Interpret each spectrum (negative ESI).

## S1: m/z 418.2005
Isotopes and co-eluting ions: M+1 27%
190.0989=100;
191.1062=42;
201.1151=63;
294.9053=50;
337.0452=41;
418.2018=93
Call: Tentative composition C22H24N7O2-. Eluted at 5.3 min.
Structure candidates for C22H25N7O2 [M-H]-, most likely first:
Cn1cc(-c2[nH]c3cc(NC(=O)C(N)C4CCCCC4)cc4c3c2C=NNC4=O)cn1: 0.30
something else: 0.70
Peak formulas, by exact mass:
190.0989 C10H12N3O-
191.1062 C10H13N3O-•
201.1151 C11H13N4-
418.2018 precursor

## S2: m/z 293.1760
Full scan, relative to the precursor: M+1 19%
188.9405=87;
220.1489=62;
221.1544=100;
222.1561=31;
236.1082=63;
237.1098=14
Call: The ion is C17H25O4-. This scan alone may not settle the call. Much of the strong signal is not assigned to this ion. Eluted at 5.3 min.

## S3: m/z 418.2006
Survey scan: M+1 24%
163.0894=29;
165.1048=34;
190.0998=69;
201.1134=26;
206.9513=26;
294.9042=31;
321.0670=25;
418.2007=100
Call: Tentative composition C22H24N7O2-. This scan alone may not settle the call. Eluted at 5.3 min.

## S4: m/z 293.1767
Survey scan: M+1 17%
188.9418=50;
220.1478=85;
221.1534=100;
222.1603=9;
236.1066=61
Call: The ion is C17H25O4-. This scan alone may not settle the call. Eluted at 5.3 min.

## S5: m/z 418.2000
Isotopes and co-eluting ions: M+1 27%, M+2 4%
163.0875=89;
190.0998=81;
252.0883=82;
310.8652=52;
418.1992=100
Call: Tentative composition C22H24N7O2-. This scan alone may not settle the call. Eluted at 5.3 min.
Peak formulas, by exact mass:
163.0875 C9H11N2O-
190.0998 C12H14O2-•
252.0883 C13H10N5O-
418.1992 precursor

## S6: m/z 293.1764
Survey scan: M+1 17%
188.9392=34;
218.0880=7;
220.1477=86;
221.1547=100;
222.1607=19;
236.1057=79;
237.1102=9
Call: Tentatively CC(C)(C)C1=CC(O)(CCC(=O)O)C=C(C(C)(C)C)C1=O or a related isomer (C17H26O4, [M-H]-). Eluted at 5.3 min.
Structure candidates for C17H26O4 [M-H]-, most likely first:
CC(C)(C)C1=CC(O)(CCC(=O)O)C=C(C(C)(C)C)C1=O: 0.43
2-(3,5-ditert-butyl-4-hydroxyphenoxy)propanoic acid, CC(Oc1cc(C(C)(C)C)c(O)c(C(C)(C)C)c1)C(=O)O: 0.10
something else: 0.47
Peak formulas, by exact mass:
220.1477 C14H20O2-•
221.1547 C14H21O2- loss of C3H4O2
236.1057 C13H16O4-•

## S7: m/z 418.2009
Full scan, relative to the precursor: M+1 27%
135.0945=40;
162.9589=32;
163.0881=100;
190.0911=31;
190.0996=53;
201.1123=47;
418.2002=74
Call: Ion C22H24N7O2-, likely [M-H]- of C22H25N7O2; structure open. This scan alone may not settle the call. Eluted at 5.3 min.
Structure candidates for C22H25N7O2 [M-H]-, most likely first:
Cc1n[nH]c(C)c1Cc1c(C(=O)N2CCC(c3ccnc4ccnn34)CC2)noc1C: 0.13
Cn1cc(-c2[nH]c3cc(NC(=O)C(N)C4CCCCC4)cc4c3c2C=NNC4=O)cn1: 0.06
something else: 0.81
Peak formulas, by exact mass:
163.0881 C9H11N2O-
418.2002 precursor

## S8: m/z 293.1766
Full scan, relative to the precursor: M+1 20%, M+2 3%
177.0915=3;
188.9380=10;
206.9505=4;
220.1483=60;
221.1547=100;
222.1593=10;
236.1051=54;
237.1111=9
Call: Tentatively CC(C)(C)C1=CC(O)(CCC(=O)O)C=C(C(C)(C)C)C1=O or a related isomer (C17H26O4, [M-H]-). Eluted at 5.4 min.
Structure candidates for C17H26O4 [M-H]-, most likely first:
CC(C)(C)C1=CC(O)(CCC(=O)O)C=C(C(C)(C)C)C1=O: 0.44
2-(3,5-ditert-butyl-4-hydroxyphenoxy)propanoic acid, CC(Oc1cc(C(C)(C)C)c(O)c(C(C)(C)C)c1)C(=O)O: 0.10
something else: 0.46
Peak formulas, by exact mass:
221.1547 C14H21O2- loss of C3H4O2
236.1051 C13H16O4-•

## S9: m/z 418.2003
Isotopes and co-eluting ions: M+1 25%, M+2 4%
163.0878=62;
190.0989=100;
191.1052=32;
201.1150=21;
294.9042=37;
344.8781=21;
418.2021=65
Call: Ion C22H24N7O2-, likely [M-H]- of C22H25N7O2; structure open. Eluted at 5.4 min.
Peak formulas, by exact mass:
163.0878 C9H11N2O-
190.0989 C10H12N3O-
201.1150 C11H13N4-
418.2021 precursor

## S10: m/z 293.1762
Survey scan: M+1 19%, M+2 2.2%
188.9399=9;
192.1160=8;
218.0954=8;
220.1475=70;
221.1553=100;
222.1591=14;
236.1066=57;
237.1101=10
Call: Tentatively CC(C)(C)C1=CC(O)(CCC(=O)O)C=C(C(C)(C)C)C1=O or a related isomer (C17H26O4, [M-H]-). Eluted at 5.4 min.
Structure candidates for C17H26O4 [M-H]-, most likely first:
CC(C)(C)C1=CC(O)(CCC(=O)O)C=C(C(C)(C)C)C1=O: 0.44
2-(3,5-ditert-butyl-4-hydroxyphenoxy)propanoic acid, CC(Oc1cc(C(C)(C)C)c(O)c(C(C)(C)C)c1)C(=O)O: 0.10
something else: 0.46
Peak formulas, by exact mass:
220.1475 C14H20O2-•
221.1553 C14H21O2- loss of C3H4O2

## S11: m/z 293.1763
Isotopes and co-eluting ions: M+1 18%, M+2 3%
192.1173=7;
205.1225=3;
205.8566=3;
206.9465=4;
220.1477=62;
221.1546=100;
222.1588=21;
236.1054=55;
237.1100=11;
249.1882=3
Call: Tentatively CC(C)(C)C1=CC(O)(CCC(=O)O)C=C(C(C)(C)C)C1=O or a related isomer (C17H26O4, [M-H]-). Eluted at 5.4 min.
Structure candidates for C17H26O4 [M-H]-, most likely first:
CC(C)(C)C1=CC(O)(CCC(=O)O)C=C(C(C)(C)C)C1=O: 0.43
2-(3,5-ditert-butyl-4-hydroxyphenoxy)propanoic acid, CC(Oc1cc(C(C)(C)C)c(O)c(C(C)(C)C)c1)C(=O)O: 0.10
something else: 0.47
Peak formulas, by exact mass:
220.1477 C14H20O2-•
221.1546 C14H21O2- loss of C3H4O2
236.1054 C13H16O4-•

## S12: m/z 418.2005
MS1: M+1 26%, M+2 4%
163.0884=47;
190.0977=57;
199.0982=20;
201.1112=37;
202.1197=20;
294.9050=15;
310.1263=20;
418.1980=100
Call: Ion C22H24N7O2-, likely [M-H]- of C22H25N7O2; structure open. Eluted at 5.4 min.
Peak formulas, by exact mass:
163.0884 C9H11N2O-
199.0982 C11H11N4-
201.1112 C6H13N6O2-
418.1980 precursor

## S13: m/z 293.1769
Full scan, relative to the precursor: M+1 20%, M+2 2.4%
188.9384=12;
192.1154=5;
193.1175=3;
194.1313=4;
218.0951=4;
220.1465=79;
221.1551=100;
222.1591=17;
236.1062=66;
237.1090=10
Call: Tentatively CC(C)(C)C1=CC(O)(CCC(=O)O)C=C(C(C)(C)C)C1=O or a related isomer (C17H26O4, [M-H]-). Eluted at 5.4 min.
Structure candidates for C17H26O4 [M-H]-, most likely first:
CC(C)(C)C1=CC(O)(CCC(=O)O)C=C(C(C)(C)C)C1=O: 0.44
2-(3,5-ditert-butyl-4-hydroxyphenoxy)propanoic acid, CC(Oc1cc(C(C)(C)C)c(O)c(C(C)(C)C)c1)C(=O)O: 0.10
something else: 0.46
Peak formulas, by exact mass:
220.1465 C14H20O2-•
221.1551 C14H21O2- loss of C3H4O2
236.1062 C13H16O4-•

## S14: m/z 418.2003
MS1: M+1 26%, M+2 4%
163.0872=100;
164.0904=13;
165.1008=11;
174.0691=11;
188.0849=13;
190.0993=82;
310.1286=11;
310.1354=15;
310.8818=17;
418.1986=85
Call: Tentative composition C22H24N7O2-. This scan alone may not settle the call. Eluted at 5.4 min.
Structure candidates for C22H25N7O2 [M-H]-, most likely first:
Cn1cc(-c2[nH]c3cc(NC(=O)C(N)C4CCCCC4)cc4c3c2C=NNC4=O)cn1: 0.24
Cc1n[nH]c(C)c1Cc1c(C(=O)N2CCC(c3ccnc4ccnn34)CC2)noc1C: 0.03
something else: 0.73
Peak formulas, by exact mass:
163.0872 C9H11N2O-
174.0691 C11H10O2-•
188.0849 C12H12O2-•
190.0993 C10H12N3O-
418.1986 precursor

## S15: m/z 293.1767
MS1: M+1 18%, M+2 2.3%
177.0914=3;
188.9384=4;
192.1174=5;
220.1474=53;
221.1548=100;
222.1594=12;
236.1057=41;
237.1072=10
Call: Tentatively CC(C)(C)C1=CC(O)(CCC(=O)O)C=C(C(C)(C)C)C1=O or a related isomer (C17H26O4, [M-H]-). Eluted at 5.4 min.
Structure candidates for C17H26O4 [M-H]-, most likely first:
CC(C)(C)C1=CC(O)(CCC(=O)O)C=C(C(C)(C)C)C1=O: 0.44
2-(3,5-ditert-butyl-4-hydroxyphenoxy)propanoic acid, CC(Oc1cc(C(C)(C)C)c(O)c(C(C)(C)C)c1)C(=O)O: 0.10
something else: 0.46
Peak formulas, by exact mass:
220.1474 C14H20O2-•
221.1548 C14H21O2- loss of C3H4O2
236.1057 C13H16O4-•

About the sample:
Acquired on: Bruker timsTOF
Sample metadata: run type: blank
Study: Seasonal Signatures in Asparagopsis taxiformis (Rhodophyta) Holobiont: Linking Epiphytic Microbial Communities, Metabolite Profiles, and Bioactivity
